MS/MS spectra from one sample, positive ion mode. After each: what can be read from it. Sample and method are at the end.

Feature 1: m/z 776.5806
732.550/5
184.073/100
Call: A weak lead: PC 34:1;O, C42H82NO9P, [M+H]+.
Peak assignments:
  184.073 C5H15NO4P+
  732.550 C40H79NO8P+ (C2H4O lost)

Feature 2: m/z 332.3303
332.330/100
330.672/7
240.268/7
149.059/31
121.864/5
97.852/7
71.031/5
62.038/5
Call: Best ion formula, uncertain: C23H42N+.

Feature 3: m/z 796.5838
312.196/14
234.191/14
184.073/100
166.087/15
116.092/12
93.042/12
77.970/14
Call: Best ion formula, uncertain: C45H83NO8P+. Class: Glycerophospholipids.
Peak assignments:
  184.073 C5H15NO4P+
  312.196 C20H26NO2+

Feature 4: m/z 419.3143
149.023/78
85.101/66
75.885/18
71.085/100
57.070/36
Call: Formula candidates: C26H43O4+ 0.57. Assuming C26H43O4+: peaks explained: 149.023 C8H5O3+, 85.101 C6H13+, 71.085 C5H11+, 57.070 C4H9+. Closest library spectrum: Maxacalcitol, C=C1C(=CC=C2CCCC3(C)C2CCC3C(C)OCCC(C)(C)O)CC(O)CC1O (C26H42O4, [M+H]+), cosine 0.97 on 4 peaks; too weak to name it.

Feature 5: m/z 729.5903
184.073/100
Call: C41H82N2O6P+; most likely C41H81N2O6P as [M+H]+. No structure assigned. Class: Sphingolipids.
Peak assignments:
  184.073 C5H15NO4P+

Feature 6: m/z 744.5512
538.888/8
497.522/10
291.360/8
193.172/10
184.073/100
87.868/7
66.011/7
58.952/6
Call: Best ion formula, uncertain: C41H79NO8P+.
Peak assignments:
  184.073 C5H15NO4P+

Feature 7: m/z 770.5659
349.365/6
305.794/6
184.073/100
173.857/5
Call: Best ion formula, uncertain: C43H81NO8P+.
Peak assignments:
  184.073 C5H15NO4P+

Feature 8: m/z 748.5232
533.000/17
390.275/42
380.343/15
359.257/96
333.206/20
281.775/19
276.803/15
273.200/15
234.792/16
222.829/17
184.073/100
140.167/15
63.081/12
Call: Best ion formula, uncertain: C43H75NO7P+.
Peak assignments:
  184.073 C5H15NO4P+
  333.206 C20H29O4+
  359.257 C23H35O3+
  390.275 C20H41NO4P+

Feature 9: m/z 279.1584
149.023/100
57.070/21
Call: Tentatively Dibutyl phthalate, CCCCOC(=O)c1ccccc1C(=O)OCCCC or a related isomer (C16H22O4, [M+H]+). Class: Benzene and substituted derivatives.
Structure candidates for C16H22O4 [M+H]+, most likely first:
  Dibutyl phthalate, CCCCOC(=O)c1ccccc1C(=O)OCCCC: 55%
  Diisobutyl phthalate, CC(C)COC(=O)c1ccccc1C(=O)OCC(C)C: 11%
  something else: 34%
Peak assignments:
  57.070 C4H9+
  149.023 C8H5O3+

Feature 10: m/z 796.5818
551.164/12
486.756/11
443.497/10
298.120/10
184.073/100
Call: Best ion formula, uncertain: C45H83NO8P+.
Peak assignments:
  184.073 C5H15NO4P+

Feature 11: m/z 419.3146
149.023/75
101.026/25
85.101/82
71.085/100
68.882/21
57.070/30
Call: Formula candidates: C26H43O4+ 0.71. Assuming C26H43O4+: assigned ions: 149.023 C8H5O3+, 85.101 C6H13+, 71.085 C5H11+, 57.070 C4H9+. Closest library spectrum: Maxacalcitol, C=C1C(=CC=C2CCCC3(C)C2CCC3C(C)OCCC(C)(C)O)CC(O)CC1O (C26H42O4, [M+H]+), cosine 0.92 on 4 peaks; too weak to name it.

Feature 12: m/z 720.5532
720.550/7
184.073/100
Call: The ion is C39H79NO8P+. Class: Glycerophospholipids. This scan alone may not settle the call.
Peak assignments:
  184.073 C5H15NO4P+
  720.550 precursor

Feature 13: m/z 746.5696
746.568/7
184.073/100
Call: Lipid PC 33:1 (C41H80NO8P, [M+H]+); chains and positions are not fixed. This scan alone may not settle the call.
Peak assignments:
  184.073 C5H15NO4P+
  746.568 precursor

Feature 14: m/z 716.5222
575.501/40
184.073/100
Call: Best ion formula, uncertain: C39H75NO8P+. Class: Glycerophospholipids.
Peak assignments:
  184.073 C5H15NO4P+
  575.501 C37H67O4+

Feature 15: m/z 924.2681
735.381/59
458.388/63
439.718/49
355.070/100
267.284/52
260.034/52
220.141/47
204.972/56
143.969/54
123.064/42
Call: Likely siloxane background ion. This scan alone may not settle the call.

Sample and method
Sample origin: Homo sapiens
MS platform: Thermo Q Exactive Orbitrap
Run details: strain: CWR22res; genotype: empty vector control; material: prostate cancer cells; extract: butanol-methanol 1:1; chromatography: Reversed phase; Acquity CSH C18 (100 x 2.1mm, 1.7um); condition: CWR22res_EV
Dataset: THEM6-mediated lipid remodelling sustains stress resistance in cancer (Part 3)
